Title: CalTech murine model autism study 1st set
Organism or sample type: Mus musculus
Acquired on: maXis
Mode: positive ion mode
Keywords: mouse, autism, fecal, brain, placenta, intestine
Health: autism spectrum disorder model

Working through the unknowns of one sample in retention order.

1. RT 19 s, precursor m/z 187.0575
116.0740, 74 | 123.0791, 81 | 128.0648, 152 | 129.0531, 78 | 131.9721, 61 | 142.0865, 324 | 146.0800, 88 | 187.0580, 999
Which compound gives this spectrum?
No confident formula. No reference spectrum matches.

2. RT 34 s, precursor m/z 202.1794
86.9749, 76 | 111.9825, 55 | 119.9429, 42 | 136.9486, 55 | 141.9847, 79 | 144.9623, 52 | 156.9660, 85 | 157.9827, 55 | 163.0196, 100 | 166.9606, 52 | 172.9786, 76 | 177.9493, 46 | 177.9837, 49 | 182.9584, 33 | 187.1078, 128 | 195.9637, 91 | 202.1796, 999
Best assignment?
Tentative composition C11H24NO2+.

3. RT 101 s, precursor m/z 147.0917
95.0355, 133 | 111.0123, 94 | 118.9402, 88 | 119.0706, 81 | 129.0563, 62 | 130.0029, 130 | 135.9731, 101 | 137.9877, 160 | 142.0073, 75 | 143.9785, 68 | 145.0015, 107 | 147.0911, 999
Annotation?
Tentative composition C9H11N2+.

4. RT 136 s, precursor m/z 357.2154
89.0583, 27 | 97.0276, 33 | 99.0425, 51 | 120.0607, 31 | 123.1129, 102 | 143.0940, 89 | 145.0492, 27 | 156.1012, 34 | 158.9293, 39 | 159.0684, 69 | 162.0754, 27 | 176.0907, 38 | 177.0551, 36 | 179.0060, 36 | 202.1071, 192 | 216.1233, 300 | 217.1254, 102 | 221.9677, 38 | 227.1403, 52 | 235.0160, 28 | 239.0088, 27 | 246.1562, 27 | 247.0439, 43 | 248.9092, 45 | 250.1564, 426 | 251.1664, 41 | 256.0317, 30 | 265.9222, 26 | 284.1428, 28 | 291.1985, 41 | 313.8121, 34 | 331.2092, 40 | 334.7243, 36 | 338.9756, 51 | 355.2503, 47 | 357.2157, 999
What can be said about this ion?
No confident formula. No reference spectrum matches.

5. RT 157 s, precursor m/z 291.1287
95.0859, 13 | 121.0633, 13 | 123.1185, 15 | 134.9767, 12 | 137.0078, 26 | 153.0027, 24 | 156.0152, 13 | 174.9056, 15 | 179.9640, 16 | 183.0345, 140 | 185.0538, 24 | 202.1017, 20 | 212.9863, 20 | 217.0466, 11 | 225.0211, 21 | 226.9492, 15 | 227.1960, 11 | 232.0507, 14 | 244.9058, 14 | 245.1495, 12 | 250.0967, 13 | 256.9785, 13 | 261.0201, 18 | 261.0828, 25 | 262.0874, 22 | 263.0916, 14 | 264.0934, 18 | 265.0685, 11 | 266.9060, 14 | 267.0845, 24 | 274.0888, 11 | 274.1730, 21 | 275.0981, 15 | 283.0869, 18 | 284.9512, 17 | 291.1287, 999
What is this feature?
Composition C20H20P+; not identified further.

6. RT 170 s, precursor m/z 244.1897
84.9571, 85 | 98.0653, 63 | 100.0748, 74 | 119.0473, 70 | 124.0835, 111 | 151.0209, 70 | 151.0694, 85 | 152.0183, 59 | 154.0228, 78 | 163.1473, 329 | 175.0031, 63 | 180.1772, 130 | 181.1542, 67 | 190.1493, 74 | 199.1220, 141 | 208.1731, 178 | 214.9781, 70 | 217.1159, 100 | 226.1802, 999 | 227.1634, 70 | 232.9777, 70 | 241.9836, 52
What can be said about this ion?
Likely formula C13H25NO3 ([M+H]+, ion C13H26NO3+).
Chance of each structure for C13H25NO3 [M+H]+: N-Undecanoylglycine, CCCCCCCCCCC(=O)NCC(=O)O (0.14); something else (0.86)
Annotated peaks: 100.0748 = C5H10NO+; 163.1473 = C12H19+ (loss of CH7NO3); 226.1802 = C13H24NO2+ (loss of H2O); 227.1634 = C13H23O3+ (loss of NH3)

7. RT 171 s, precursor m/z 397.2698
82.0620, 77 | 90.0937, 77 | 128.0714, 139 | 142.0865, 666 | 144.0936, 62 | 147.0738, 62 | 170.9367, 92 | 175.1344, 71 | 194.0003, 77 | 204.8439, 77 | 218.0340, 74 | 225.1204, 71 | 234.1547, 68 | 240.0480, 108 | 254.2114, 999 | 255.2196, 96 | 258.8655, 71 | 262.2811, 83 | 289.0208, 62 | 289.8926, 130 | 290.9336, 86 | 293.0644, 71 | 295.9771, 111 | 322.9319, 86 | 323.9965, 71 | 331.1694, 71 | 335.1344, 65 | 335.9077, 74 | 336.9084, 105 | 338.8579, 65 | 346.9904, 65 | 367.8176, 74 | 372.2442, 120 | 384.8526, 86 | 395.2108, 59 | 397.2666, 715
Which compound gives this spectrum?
Tentative composition C21H37N2O5+.
Annotated peaks: 142.0865 = C7H12NO2+; 254.2114 = C15H28NO2+; 397.2666 = precursor

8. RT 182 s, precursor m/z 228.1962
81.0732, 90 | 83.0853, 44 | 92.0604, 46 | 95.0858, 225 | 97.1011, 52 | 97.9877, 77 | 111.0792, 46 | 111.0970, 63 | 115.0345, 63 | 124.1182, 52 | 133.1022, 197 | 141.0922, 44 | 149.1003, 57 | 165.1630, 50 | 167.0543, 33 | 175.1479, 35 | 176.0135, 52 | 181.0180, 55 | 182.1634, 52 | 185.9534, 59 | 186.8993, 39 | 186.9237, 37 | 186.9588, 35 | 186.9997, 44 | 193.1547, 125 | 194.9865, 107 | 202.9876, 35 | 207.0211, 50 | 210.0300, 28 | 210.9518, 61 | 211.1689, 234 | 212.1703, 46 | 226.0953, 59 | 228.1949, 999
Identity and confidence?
Composition C13H26NO2+; not identified further.

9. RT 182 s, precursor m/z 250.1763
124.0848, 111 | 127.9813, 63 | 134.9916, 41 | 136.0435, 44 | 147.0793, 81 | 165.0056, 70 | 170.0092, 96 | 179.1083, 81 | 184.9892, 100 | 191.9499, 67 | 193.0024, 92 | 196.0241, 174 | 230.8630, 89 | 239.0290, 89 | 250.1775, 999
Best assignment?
Composition C13H25NNaO2+; not identified further. This ion alone may not settle the call.

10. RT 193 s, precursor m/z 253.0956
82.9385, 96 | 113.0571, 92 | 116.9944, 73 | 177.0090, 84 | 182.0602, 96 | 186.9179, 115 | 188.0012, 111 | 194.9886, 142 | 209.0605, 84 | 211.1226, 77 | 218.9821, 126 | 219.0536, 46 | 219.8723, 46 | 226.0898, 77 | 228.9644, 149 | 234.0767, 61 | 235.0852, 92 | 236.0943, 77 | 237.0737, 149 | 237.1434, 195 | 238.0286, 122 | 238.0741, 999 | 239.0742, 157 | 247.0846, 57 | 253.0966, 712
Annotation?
Candidate ion formulas, none certain: C15H13N2O2+, score 0.60. If right, neutral C15H12N2O2, [M+H]+. If C15H13N2O2+: peaks explained: 235.0852 C15H11N2O+, 209.0605 C14H9O2+, 182.0602 C12H8NO+. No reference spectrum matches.

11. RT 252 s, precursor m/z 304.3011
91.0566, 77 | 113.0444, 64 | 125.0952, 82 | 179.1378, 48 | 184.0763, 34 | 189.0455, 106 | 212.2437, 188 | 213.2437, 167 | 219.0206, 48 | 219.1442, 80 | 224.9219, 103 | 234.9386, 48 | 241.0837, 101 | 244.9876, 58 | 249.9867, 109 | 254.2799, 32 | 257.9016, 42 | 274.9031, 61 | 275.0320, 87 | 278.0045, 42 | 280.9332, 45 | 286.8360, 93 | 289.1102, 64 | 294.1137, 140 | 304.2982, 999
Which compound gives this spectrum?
Composition C21H38N+; not identified further. A better scan would help confirm this.

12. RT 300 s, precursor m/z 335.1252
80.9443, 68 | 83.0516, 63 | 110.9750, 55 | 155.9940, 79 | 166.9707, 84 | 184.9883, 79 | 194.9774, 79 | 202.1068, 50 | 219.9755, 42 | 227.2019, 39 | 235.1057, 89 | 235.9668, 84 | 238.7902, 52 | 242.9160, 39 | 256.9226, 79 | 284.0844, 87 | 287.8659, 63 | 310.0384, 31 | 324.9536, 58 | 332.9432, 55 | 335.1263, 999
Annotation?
Composition C19H20NaO4+; not identified further. This ion alone may not settle the call.

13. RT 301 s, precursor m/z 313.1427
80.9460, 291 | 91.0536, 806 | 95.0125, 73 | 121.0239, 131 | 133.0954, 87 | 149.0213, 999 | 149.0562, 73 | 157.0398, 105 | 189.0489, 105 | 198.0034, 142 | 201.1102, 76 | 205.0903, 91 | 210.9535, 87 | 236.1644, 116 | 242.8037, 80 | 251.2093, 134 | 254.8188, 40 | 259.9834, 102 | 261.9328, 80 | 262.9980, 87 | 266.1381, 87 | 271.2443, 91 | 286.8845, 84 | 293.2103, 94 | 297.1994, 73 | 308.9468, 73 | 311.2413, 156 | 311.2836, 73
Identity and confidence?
Likely formula C19H20O4 ([M+H]+, ion C19H21O4+). Much of the strong signal is not assigned to this ion.

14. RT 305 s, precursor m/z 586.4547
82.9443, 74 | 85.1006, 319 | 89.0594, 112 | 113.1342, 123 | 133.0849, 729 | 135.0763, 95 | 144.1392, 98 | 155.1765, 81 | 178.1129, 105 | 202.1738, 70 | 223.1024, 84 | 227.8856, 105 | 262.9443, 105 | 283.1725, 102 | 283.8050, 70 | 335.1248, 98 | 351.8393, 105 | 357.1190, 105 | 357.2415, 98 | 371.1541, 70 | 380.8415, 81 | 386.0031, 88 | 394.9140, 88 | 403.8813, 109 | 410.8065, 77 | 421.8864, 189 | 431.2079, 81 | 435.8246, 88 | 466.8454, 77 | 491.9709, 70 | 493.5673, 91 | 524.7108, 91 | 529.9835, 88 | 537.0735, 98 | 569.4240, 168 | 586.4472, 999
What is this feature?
Precursor loses NH3 to 569.4240. No confident formula. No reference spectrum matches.

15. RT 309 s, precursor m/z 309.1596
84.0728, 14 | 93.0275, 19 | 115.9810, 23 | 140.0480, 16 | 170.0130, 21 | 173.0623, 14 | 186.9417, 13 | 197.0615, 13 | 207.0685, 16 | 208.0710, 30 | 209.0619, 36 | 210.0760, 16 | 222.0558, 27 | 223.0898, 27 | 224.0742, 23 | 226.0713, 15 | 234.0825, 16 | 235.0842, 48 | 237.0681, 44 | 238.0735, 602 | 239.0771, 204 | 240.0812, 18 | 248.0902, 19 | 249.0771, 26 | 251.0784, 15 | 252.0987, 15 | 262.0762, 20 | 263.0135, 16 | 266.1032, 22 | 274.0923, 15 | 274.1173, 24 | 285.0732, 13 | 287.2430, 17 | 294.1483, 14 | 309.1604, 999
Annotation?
Likely formula C19H20N2O2 ([M+H]+, ion C19H21N2O2+). A better scan would help confirm this.
Chance of each structure for C19H20N2O2 [M+H]+: 1-(butylamino)-4-(methylamino)anthracene-9,10-dione, CCCCNc1ccc(NC)c2c1C(=O)c1ccccc1C2=O (0.11); Phenazin SA, COc1cccc2nc3c(OC)ccc(CC=C(C)C)c3nc12 (0.09); something else (0.80)
Annotated peaks: 222.0558 = C14H8NO2+ (loss of C5H13N); 235.0842 = C15H11N2O+ (loss of C4H10O); 238.0735 = C14H10N2O2+•; 309.1604 = precursor

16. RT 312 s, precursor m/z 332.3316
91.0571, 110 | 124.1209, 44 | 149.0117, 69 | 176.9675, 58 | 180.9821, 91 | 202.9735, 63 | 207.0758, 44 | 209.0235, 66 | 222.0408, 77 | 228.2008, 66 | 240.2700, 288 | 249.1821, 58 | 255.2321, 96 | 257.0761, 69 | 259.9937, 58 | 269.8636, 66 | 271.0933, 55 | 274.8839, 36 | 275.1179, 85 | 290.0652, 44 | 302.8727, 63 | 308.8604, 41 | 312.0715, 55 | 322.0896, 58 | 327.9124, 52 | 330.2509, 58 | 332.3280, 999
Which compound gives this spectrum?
Tentative composition C23H42N+.
